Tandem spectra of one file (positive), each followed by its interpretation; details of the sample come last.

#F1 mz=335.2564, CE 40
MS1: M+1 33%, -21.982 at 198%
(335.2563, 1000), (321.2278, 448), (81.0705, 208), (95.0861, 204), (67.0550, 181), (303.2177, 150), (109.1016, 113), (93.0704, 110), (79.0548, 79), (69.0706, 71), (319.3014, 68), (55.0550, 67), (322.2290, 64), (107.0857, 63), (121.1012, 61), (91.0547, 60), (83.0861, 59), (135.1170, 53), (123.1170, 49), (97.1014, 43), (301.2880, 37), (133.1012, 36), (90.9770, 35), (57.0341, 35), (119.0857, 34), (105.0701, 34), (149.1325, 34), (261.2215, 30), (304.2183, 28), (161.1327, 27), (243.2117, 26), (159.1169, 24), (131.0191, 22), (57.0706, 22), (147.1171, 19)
The ion is C19H36NaO3+. Another ion of the same compound would help confirm this. Retention 9.0 min.
Peaks: m/z 55.0550 C4H7+; m/z 57.0341 C3H5O+; m/z 57.0706 C4H9+; m/z 67.0550 C5H7+; m/z 69.0706 C5H9+; m/z 79.0548 C6H7+; m/z 81.0705 C6H9+; m/z 83.0861 C6H11+; m/z 91.0547 C7H7+; m/z 93.0704 C7H9+; m/z 95.0861 C7H11+; m/z 97.1014 C7H13+; m/z 105.0701 C8H9+; m/z 107.0857 C8H11+; m/z 109.1016 C8H13+; m/z 119.0857 C9H11+; m/z 121.1012 C9H13+; m/z 123.1170 C9H15+; m/z 133.1012 C10H13+; m/z 135.1170 C10H15+; m/z 147.1171 C11H15+; m/z 149.1325 C11H17+; m/z 159.1169 C12H15+; m/z 161.1327 C12H17+; m/z 243.2117 C18H27+ (loss of CH9NaO3); m/z 261.2215 C18H29O+ (loss of CH7NaO2); m/z 335.2563 C19H36NaO3+ precursor

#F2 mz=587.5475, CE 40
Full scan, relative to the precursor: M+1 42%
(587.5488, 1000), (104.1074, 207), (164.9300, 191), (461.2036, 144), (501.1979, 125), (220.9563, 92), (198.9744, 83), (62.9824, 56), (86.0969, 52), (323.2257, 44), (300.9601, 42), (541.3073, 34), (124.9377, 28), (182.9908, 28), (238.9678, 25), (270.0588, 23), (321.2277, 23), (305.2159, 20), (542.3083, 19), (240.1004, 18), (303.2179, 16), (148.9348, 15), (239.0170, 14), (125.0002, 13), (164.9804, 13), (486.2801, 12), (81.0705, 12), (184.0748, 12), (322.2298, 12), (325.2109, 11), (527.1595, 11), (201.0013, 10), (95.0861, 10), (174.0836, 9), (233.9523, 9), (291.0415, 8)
By mass alone: 104.1074 C5H14NO+, 86.0969 C5H12N+, 81.0705 C6H9+. Commonly read as 104.1074 (choline), though other structures fit. No confident formula. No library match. Retention 9.0 min.

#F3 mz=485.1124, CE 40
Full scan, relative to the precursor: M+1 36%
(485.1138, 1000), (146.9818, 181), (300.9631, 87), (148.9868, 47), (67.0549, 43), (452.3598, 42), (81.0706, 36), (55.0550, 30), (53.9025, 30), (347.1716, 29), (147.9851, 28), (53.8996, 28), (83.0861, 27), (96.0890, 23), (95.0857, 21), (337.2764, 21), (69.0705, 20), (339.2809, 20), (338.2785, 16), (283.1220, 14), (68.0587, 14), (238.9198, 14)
By mass alone: 95.0857 C7H11+, 83.0861 C6H11+, 81.0706 C6H9+, 69.0705 C5H9+, 67.0549 C5H7+, 55.0550 C4H7+. No confident formula. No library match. Retention 9.1 min.

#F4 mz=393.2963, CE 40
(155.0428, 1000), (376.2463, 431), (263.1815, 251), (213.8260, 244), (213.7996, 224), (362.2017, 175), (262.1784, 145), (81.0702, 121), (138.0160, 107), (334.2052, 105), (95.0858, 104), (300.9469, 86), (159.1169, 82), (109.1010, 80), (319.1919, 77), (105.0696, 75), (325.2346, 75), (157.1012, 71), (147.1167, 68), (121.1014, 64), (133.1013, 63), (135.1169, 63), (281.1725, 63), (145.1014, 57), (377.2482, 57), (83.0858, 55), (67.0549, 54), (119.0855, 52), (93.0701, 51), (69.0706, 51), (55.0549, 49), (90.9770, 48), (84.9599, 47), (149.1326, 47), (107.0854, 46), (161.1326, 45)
Tentative composition C22H42NaO4+. The call may need more than this one scan. The spectrum may be mixed. Retention 9.1 min.

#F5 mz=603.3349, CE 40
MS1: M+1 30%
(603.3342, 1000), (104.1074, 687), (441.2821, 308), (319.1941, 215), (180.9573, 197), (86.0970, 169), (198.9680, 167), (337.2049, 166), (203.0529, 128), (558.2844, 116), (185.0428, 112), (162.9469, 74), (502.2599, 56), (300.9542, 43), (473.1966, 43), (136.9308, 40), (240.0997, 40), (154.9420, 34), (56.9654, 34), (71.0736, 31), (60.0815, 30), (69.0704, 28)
Precursor loses C6H10O5 to 441.2821. By mass alone: 104.1074 C5H14NO+, 86.0970 C5H12N+. Commonly read as 104.1074 (choline), 86.0970 (leucine or isoleucine immonium), though other structures fit. No confident formula. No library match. Retention 9.0 min.

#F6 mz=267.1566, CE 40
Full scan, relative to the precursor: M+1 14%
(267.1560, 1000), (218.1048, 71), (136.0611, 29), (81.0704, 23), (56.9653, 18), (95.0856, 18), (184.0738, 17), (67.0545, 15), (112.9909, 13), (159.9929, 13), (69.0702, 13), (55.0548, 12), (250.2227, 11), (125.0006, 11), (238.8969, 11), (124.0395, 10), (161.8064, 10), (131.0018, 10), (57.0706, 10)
By mass alone: 95.0856 C7H11+, 81.0704 C6H9+, 69.0702 C5H9+, 67.0545 C5H7+, 57.0706 C4H9+, 55.0548 C4H7+. No confident formula. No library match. Retention 9.1 min.

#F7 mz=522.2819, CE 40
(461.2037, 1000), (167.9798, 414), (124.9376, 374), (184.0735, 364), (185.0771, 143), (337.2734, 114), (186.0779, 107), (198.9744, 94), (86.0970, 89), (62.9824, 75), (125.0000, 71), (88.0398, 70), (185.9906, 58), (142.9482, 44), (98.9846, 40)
Tentative composition C24H45NO9P+. Another ion of the same compound would help confirm this. Some main peaks are unassigned, so the spectrum may be mixed. The spectrum may be mixed. Retention 9.0 min.

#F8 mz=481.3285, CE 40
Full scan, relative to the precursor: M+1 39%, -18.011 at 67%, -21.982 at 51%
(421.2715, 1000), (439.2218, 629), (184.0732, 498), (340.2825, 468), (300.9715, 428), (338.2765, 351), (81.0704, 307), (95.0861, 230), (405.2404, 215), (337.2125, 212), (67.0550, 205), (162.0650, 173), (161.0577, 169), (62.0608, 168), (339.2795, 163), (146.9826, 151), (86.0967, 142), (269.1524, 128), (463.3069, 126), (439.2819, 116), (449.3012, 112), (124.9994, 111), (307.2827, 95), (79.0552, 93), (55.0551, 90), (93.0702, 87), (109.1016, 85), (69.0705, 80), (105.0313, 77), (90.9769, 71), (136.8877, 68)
Precursor loses C3H6 to 439.2819. By mass alone: 109.1016 C8H13+, 95.0861 C7H11+, 93.0702 C7H9+, 86.0967 C5H12N+, 81.0704 C6H9+, 69.0705 C5H9+, 67.0550 C5H7+, 62.0608 C2H8NO+. No confident formula. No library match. Retention 9.0 min.

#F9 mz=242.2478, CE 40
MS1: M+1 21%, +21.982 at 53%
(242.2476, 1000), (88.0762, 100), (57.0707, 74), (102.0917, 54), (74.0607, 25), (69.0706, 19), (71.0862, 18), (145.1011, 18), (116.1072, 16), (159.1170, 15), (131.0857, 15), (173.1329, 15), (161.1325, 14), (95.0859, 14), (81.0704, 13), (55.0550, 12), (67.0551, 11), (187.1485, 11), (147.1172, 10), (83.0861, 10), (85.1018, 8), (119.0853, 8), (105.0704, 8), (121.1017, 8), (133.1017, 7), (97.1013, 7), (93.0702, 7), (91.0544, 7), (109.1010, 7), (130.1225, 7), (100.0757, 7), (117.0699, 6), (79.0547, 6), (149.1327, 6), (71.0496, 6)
Tentatively Pentadecanamide, CCCCCCCCCCCCCCC(N)=O or a related isomer (C15H31NO, [M+H]+). Class: Fatty Acyls. Retention 9.0 min.
Ranked candidates for C15H31NO [M+H]+: Pentadecanamide, CCCCCCCCCCCCCCC(N)=O, p=0.29; other, p=0.71
Peaks: m/z 55.0550 C4H7+; m/z 57.0707 C4H9+; m/z 67.0551 C5H7+; m/z 69.0706 C5H9+; m/z 71.0496 C4H7O+; m/z 71.0862 C5H11+; m/z 74.0607 C3H8NO+; m/z 79.0547 C6H7+; m/z 81.0704 C6H9+; m/z 83.0861 C6H11+; m/z 85.1018 C6H13+; m/z 88.0762 C4H10NO+; m/z 93.0702 C7H9+; m/z 95.0859 C7H11+; m/z 97.1013 C7H13+; m/z 100.0757 C5H10NO+; m/z 102.0917 C5H12NO+; m/z 109.1010 C8H13+; m/z 116.1072 C6H14NO+; m/z 121.1017 C9H13+; m/z 130.1225 C7H16NO+; m/z 242.2476 C15H32NO+ precursor

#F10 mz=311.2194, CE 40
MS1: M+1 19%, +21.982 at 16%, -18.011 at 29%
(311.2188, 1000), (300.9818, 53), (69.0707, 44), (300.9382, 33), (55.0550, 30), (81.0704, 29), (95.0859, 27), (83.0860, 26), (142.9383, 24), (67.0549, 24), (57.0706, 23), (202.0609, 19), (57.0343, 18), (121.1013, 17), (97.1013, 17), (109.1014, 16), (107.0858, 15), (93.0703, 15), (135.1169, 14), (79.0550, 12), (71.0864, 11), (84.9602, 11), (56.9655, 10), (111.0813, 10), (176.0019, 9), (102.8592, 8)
Tentative composition C16H32NaO4+. Retention 9.0 min.
Peaks: m/z 55.0550 C4H7+; m/z 57.0343 C3H5O+; m/z 57.0706 C4H9+; m/z 67.0549 C5H7+; m/z 69.0707 C5H9+; m/z 71.0864 C5H11+; m/z 79.0550 C6H7+; m/z 81.0704 C6H9+; m/z 83.0860 C6H11+; m/z 93.0703 C7H9+; m/z 95.0859 C7H11+; m/z 97.1013 C7H13+; m/z 107.0858 C8H11+; m/z 109.1014 C8H13+; m/z 111.0813 C7H11O+; m/z 121.1013 C9H13+; m/z 135.1169 C10H15+; m/z 311.2188 C16H32NaO4+ precursor

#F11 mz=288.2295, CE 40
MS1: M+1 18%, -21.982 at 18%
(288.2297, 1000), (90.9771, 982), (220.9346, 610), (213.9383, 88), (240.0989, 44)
The ion is C17H31NNaO+. Another ion of the same compound would help confirm this. Some main peaks are unassigned, so the spectrum may be mixed. Retention 9.0 min.

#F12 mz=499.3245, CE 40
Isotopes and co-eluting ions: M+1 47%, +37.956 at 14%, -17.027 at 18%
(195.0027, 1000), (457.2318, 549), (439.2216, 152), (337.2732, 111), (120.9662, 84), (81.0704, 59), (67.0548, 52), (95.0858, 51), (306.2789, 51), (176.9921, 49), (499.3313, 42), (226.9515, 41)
Precursor loses C6H10O5 to 337.2732. By mass alone: 95.0858 C7H11+, 81.0704 C6H9+, 67.0548 C5H7+. No confident formula. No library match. Retention 9.1 min.

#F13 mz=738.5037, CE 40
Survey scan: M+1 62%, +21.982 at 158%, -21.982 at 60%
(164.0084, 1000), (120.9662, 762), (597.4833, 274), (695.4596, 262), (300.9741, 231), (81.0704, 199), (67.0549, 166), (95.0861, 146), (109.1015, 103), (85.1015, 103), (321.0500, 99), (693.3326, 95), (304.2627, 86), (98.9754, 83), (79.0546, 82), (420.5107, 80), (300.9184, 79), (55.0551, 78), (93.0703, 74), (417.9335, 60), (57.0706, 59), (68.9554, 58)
Probably PE 34:2, C39H74NO8P, as [M+Na]+. Retention 9.1 min.
Peaks: m/z 55.0551 C4H7+; m/z 57.0706 C4H9+; m/z 67.0549 C5H7+; m/z 79.0546 C6H7+; m/z 81.0704 C6H9+; m/z 85.1015 C6H13+; m/z 93.0703 C7H9+; m/z 95.0861 C7H11+; m/z 109.1015 C8H13+; m/z 164.0084 C2H8NNaO4P+; m/z 304.2627 C18H35NNaO+

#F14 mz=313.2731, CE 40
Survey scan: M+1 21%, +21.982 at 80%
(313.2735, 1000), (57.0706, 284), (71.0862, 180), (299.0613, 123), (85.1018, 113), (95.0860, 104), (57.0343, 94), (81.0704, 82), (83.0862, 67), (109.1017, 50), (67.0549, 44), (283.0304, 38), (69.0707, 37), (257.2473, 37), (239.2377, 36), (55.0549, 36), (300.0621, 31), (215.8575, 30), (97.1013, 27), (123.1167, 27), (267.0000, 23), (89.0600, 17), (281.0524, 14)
Probably MG 16:0, C19H38O4, as [M+H-H2O]+. Retention 9.0 min.
Peaks: m/z 55.0549 C4H7+; m/z 57.0343 C3H5O+; m/z 57.0706 C4H9+; m/z 67.0549 C5H7+; m/z 69.0707 C5H9+; m/z 71.0862 C5H11+; m/z 81.0704 C6H9+; m/z 83.0862 C6H11+; m/z 85.1018 C6H13+; m/z 95.0860 C7H11+; m/z 97.1013 C7H13+; m/z 109.1017 C8H13+; m/z 123.1167 C9H15+; m/z 239.2377 C16H31O+ (loss of C3H6O2); m/z 257.2473 C16H33O2+ (loss of C3H4O); m/z 313.2735 C19H37O3+ precursor

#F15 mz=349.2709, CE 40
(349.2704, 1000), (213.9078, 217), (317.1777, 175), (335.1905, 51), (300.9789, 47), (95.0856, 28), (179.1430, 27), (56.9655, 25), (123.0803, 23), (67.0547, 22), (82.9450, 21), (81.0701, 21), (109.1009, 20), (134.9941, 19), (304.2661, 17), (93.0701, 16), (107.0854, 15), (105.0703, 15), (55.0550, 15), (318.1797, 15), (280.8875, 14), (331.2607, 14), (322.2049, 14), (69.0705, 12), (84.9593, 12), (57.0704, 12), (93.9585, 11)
Tentative composition C20H38NaO3+. The call may need more than this one scan. Retention 9.1 min.

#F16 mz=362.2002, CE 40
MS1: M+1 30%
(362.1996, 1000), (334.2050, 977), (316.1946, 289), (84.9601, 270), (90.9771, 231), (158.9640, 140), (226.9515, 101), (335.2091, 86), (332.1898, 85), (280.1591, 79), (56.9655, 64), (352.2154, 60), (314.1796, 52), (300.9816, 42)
Probably not a sample metabolite as such: calcium adduct ion, CaC16H35N2O2Cl+. Retention 9.0 min.

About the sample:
Organism: Triticum aestivum
Mass spectrometer: Thermo Q Exactive HF-X Orbitrap
Extract: 80% methanol
Strain: Zhoumai 22
Material: grain
Method: positive polarity, C18
Sample: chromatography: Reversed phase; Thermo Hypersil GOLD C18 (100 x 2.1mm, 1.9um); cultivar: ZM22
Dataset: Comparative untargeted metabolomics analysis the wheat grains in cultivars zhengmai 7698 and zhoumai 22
